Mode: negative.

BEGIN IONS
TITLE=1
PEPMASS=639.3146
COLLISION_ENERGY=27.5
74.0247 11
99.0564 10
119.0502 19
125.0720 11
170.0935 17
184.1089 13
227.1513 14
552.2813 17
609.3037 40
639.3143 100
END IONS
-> Tentative composition C32H43N6O8-. Estimated probability 0.59.
Annotated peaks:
- 74.0247 C2H4NO2-
- 99.0564 C4H7N2O-
- 119.0502 C8H7O-
- 125.0720 C6H9N2O-
- 170.0935 C7H12N3O2-
- 184.1089 C8H14N3O2-
- 227.1513 C10H19N4O2-
- 609.3037 C31H41N6O7-
- 639.3143 C32H43N6O8- (precursor)

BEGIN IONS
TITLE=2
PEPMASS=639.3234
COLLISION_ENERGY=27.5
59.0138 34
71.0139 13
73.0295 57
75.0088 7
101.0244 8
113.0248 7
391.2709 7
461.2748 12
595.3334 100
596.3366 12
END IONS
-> Tentative composition C29H51O15-. Estimated probability 0.74.
Annotated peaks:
- 59.0138 C2H3O2-
- 71.0139 C3H3O2-
- 73.0295 C3H5O2-
- 75.0088 C2H3O3-
- 101.0244 C4H5O3-
- 113.0248 C5H5O3-
- 391.2709 C20H39O7-
- 595.3334 C28H51O13-

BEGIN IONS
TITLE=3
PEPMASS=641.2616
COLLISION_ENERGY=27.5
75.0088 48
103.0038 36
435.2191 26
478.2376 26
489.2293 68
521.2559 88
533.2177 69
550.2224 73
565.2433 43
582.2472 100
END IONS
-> Tentative composition C35H37N4O8-. Class: Tetrapyrroles and derivatives. Estimated probability 0.59.
Annotated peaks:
- 75.0088 C2H3O3-
- 103.0038 C3H3O4-
- 550.2224 C32H30N4O5-•

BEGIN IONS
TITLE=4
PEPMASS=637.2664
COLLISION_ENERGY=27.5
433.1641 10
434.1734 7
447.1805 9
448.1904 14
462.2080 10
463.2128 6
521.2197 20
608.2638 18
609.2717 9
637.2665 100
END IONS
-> Tentative composition C36H37N4O7-. Estimated probability 0.63.
Annotated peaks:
- 433.1641 C24H23N3O5-•
- 434.1734 C24H24N3O5-
- 447.1805 C25H25N3O5-•
- 462.2080 C31H28NO3-
- 463.2128 C28H31O6-
- 521.2197 C31H29N4O4-
- 608.2638 C35H36N4O6-•
- 609.2717 C35H37N4O6-
- 637.2665 C36H37N4O7- (precursor)

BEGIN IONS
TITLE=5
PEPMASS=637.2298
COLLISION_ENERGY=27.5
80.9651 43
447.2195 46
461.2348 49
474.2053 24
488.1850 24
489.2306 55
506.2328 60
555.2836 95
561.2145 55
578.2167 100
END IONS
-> Tentative composition C34H37O12-. Estimated probability 0.57.
Annotated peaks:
- 447.2195 C28H31O5-
- 461.2348 C29H33O5-
- 474.2053 C29H30O6-•
- 488.1850 C29H28O7-•
- 489.2306 C30H33O6-
- 506.2328 C30H34O7-•
- 561.2145 C32H33O9-
- 578.2167 C32H34O10-•

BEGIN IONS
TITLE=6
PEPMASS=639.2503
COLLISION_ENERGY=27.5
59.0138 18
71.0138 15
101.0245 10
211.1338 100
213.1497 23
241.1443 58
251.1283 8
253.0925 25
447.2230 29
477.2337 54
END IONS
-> Tentative composition C27H43O17-. Estimated probability 0.63.
Annotated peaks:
- 59.0138 C2H3O2-
- 71.0138 C3H3O2-
- 101.0245 C4H5O3-
- 211.1338 C12H19O3-
- 213.1497 C12H21O3-
- 241.1443 C13H21O4-
- 253.0925 C9H17O8-
- 447.2230 C21H35O10-
- 477.2337 C22H37O11-

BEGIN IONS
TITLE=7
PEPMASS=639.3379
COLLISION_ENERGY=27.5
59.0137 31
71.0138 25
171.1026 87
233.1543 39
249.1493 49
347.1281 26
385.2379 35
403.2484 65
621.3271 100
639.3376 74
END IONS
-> Tentative composition C33H51O12-. Estimated probability 0.63.
Annotated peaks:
- 59.0137 C2H3O2-
- 71.0138 C3H3O2-
- 171.1026 C9H15O3-
- 233.1543 C15H21O2-
- 249.1493 C15H21O3-
- 385.2379 C24H33O4-
- 403.2484 C24H35O5-
- 639.3376 C33H51O12- (precursor)

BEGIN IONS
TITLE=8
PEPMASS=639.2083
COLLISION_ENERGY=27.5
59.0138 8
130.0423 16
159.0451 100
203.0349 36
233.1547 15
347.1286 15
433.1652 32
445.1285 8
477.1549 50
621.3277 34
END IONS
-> Tentative composition C33H35O13-. Estimated probability 0.81.
Annotated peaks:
- 59.0138 C2H3O2-
- 130.0423 C9H6O-•
- 159.0451 C10H7O2-
- 203.0349 C11H7O4-
- 233.1547 C15H21O2-
- 347.1286 C22H19O4-
- 433.1652 C26H25O6-
- 477.1549 C27H25O8-

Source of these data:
Source given for the study: Ficus carica
Mass spectrometer: Q Exactive
Study: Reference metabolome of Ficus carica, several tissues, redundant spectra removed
